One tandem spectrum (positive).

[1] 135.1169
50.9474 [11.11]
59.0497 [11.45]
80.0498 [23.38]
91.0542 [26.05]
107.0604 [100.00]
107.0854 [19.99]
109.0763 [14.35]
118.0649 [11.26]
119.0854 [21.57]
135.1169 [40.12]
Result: Best ion formula, uncertain: C10H15+. May be an in-source fragment. It comes off at 276 s.

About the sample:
Mass spectrometer: Q Exactive
Sample: method: solvent blank; run type: blank
Repository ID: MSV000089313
